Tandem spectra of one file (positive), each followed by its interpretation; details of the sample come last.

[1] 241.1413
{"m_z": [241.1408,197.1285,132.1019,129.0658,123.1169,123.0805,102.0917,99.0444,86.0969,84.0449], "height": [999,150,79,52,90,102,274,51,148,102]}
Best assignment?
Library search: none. No confident formula. Small ions: 102.0917 C5H12NO+, 86.0969 C5H12N+. Eluted at 116 s.

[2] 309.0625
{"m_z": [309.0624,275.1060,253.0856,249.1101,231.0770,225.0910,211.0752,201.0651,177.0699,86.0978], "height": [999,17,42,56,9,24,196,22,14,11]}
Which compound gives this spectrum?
Best ion formula, uncertain: C9H20NaO6P2+. This ion alone may not settle the call. Eluted at 117 s.

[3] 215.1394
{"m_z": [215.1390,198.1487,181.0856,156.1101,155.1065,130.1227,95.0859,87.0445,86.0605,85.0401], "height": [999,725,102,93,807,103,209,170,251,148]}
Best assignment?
[M+H]+ of C10H18N2O3; best candidate, uncertain: Dethiobiotin, CC1NC(=O)NC1CCCCCC(=O)O. Eluted at 117 s.
Candidates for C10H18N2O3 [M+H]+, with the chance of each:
- 61% Dethiobiotin, CC1NC(=O)NC1CCCCCC(=O)O
- 39% not listed
Peak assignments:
- m/z 85.0401 C3H5N2O+ loss of C7H14O2
- m/z 86.0605 C4H8NO+ loss of C6H11NO2
- m/z 87.0445 C4H7O2+ loss of C6H12N2O
- m/z 95.0859 C7H11+ loss of C3H8N2O3
- m/z 130.1227 C7H16NO+ loss of C3H3NO2
- m/z 155.1065 C9H15O2+ loss of CH4N2O
- m/z 215.1390 precursor

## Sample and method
Listed for the study as a whole: Homo sapiens, environmental samples
Acquired on: Orbitrap (Q-Exactive)
Preparation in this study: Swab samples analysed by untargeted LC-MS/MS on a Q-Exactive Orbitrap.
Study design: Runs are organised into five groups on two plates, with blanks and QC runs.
Run details: material: swab
